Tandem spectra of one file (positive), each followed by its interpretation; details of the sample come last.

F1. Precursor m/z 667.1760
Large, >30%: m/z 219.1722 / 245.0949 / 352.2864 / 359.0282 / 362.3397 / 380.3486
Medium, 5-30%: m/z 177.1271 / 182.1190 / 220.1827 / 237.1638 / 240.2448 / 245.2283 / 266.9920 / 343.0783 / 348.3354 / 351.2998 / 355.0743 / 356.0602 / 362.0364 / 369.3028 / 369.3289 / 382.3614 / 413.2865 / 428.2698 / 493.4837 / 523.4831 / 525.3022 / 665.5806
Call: Likely siloxane background ion. This scan alone may not settle the call. Elutes at 9.7 min.

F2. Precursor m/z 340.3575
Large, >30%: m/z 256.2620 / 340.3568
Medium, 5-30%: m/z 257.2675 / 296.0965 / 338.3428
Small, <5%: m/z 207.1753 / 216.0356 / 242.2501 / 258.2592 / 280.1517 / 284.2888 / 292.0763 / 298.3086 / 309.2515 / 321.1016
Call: The ion is C22H46NO+. This scan alone may not settle the call. Elutes at 9.8 min.
Annotated peaks: m/z 256.2620 C16H34NO+ (C6H12 lost) | m/z 340.3568 C22H46NO+ (precursor)

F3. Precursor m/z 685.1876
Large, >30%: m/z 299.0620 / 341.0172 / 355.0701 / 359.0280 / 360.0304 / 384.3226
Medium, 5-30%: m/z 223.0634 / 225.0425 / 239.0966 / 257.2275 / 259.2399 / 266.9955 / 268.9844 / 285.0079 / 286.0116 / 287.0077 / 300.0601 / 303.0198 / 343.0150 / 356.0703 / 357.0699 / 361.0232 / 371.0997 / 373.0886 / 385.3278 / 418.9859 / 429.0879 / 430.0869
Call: Likely siloxane background ion. Elutes at 9.6 min.

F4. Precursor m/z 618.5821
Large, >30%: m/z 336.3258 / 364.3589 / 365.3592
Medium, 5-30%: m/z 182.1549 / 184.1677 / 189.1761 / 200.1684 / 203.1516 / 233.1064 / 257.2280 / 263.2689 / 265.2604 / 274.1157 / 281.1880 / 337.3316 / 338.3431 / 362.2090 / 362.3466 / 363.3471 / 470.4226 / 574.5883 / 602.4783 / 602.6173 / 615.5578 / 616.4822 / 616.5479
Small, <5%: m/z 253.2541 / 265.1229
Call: Ion formula probably C40H76NO3+. Elutes at 9.8 min.

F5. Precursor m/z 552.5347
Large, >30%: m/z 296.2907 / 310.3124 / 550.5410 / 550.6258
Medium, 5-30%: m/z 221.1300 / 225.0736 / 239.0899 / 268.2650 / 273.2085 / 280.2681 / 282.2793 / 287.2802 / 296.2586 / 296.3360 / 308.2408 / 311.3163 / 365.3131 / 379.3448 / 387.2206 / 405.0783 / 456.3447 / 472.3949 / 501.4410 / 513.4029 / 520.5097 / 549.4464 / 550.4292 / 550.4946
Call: Ion formula probably C35H70NO3+. Elutes at 9.7 min.

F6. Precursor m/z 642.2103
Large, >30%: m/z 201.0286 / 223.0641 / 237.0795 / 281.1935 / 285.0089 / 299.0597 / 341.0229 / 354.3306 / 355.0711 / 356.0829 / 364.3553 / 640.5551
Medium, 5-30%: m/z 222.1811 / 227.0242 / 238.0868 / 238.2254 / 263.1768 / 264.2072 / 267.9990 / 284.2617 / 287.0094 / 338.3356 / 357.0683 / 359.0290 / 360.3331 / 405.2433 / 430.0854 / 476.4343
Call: Likely siloxane background ion. This scan alone may not settle the call. Elutes at 9.9 min.

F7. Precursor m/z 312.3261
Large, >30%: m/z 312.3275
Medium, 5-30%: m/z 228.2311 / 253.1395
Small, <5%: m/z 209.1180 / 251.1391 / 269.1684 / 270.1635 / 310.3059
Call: Ion formula probably C20H42NO+. Elutes at 9.5 min.

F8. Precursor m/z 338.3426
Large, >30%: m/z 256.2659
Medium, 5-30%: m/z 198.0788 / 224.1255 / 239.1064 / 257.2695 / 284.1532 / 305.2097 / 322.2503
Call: The ion is C22H44NO+. This scan alone may not settle the call. Elutes at 9.9 min.

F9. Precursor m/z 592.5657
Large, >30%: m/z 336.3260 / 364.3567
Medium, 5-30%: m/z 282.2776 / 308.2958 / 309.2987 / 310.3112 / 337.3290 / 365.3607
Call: Ion C38H74NO3+, likely [M+H]+ of C38H73NO3; structure open. Elutes at 9.9 min.
Annotated peaks: m/z 282.2776 C18H36NO+ | m/z 308.2958 C20H38NO+ | m/z 310.3112 C20H40NO+ | m/z 336.3260 C22H42NO+ | m/z 364.3567 C24H46NO+

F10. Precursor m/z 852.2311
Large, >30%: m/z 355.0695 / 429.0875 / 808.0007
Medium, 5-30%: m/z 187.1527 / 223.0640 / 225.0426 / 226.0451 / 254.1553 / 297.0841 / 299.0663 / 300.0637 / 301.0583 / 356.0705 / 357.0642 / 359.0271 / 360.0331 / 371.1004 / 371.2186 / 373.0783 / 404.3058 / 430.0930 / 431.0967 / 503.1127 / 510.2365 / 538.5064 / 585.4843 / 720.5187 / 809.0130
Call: Likely siloxane background ion. Elutes at 9.8 min.

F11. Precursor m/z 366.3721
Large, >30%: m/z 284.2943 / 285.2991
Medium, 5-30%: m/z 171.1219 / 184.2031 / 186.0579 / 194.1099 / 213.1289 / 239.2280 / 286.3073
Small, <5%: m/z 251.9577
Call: [M+H]+ of C24H47NO; probably N-cyclohexyloctadecanamide, CCCCCCCCCCCCCCCCCC(=O)NC1CCCCC1 or a near isomer. This scan alone may not settle the call. Elutes at 9.9 min.
Annotated peaks: m/z 284.2943 C18H38NO+ (C6H10 lost)
Candidates for C24H47NO [M+H]+, with the chance of each: 0.73 N-cyclohexyloctadecanamide, CCCCCCCCCCCCCCCCCC(=O)NC1CCCCC1 | 0.27 something else

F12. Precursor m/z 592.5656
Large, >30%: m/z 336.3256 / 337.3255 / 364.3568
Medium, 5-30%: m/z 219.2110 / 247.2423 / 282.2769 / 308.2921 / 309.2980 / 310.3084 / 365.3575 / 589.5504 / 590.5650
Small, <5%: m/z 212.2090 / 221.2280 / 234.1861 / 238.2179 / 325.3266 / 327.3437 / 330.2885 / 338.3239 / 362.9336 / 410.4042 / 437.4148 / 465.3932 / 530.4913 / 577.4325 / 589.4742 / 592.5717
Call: Ion formula probably C38H74NO3+. This scan alone may not settle the call. Elutes at 9.6 min.
Annotated peaks: m/z 219.2110 C16H27+ | m/z 247.2423 C18H31+ | m/z 336.3256 C22H42NO+ | m/z 364.3568 C24H46NO+ | m/z 592.5717 C38H74NO3+ (precursor)

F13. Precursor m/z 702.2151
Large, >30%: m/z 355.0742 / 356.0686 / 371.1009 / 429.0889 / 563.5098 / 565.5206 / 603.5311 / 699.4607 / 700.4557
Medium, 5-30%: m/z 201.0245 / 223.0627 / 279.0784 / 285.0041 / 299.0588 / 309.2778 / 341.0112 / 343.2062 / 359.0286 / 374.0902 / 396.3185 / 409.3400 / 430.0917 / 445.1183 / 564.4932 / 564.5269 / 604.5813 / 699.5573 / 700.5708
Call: Likely siloxane background ion. This scan alone may not settle the call. Elutes at 9.8 min.

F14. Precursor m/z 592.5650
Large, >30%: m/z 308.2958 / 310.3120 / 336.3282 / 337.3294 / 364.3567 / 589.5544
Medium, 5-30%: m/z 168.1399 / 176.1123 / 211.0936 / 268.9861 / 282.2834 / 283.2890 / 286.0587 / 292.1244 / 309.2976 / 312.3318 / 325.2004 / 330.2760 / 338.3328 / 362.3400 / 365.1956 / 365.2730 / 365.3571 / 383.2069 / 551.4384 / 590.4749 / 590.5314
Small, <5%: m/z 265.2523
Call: Ion formula probably C38H74NO3+. Elutes at 9.5 min.

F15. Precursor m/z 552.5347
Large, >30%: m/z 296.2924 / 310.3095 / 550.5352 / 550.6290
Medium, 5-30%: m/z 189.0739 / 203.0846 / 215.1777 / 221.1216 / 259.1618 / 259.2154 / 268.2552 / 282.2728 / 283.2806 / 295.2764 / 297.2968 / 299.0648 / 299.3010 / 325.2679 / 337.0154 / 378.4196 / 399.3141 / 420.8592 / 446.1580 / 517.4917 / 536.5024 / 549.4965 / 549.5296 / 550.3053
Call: The ion is C35H70NO3+. Elutes at 9.6 min.

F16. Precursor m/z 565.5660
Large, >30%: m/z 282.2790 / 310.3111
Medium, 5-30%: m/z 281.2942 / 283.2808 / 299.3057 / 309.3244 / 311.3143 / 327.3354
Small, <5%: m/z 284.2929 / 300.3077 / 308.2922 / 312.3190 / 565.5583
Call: [M+H]+ of C36H72N2O2; probably N-[2-(hexadecanoylamino)ethyl]octadecanamide, CCCCCCCCCCCCCCCCCC(=O)NCCNC(=O)CCCCCCCCCCCCCCC or a near isomer. Likely class: Fatty Acyls. Elutes at 9.5 min.
Annotated peaks: m/z 281.2942 C18H37N2+ | m/z 282.2790 C18H36NO+ | m/z 299.3057 C18H39N2O+ | m/z 310.3111 C20H40NO+ | m/z 327.3354 C20H43N2O+
Candidates for C36H72N2O2 [M+H]+, with the chance of each: 0.73 N-[2-(hexadecanoylamino)ethyl]octadecanamide, CCCCCCCCCCCCCCCCCC(=O)NCCNC(=O)CCCCCCCCCCCCCCC | 0.27 something else

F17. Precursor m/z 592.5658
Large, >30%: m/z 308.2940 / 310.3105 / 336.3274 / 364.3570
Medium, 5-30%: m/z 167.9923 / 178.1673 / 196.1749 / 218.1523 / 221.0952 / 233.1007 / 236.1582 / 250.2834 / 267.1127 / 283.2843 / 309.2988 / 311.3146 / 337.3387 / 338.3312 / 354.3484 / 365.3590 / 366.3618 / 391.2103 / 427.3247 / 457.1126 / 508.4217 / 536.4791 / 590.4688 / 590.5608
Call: Ion formula probably C38H74NO3+. Elutes at 9.5 min.
Annotated peaks: m/z 308.2940 C20H38NO+ | m/z 310.3105 C20H40NO+ | m/z 336.3274 C22H42NO+ | m/z 364.3570 C24H46NO+

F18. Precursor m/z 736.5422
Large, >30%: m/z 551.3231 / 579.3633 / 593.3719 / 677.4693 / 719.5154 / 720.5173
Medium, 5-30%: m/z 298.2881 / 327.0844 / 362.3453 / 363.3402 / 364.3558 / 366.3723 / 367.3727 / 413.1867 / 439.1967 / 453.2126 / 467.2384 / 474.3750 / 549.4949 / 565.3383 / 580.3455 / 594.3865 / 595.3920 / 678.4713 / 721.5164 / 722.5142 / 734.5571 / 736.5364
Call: Neutral losses: NH3 to 719.5154, C3H9N to 677.4693. Elutes at 9.7 min.

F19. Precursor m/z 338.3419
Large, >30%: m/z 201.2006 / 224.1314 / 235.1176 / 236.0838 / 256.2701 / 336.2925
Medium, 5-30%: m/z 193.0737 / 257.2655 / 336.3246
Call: The ion is C22H44NO+. This scan alone may not settle the call. Much of the strong signal is not assigned to this ion. Elutes at 9.9 min.

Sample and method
MS platform: maXis
Run type: blank
Method: C18 reversed phase, ESI, maXis Q-TOF
Title: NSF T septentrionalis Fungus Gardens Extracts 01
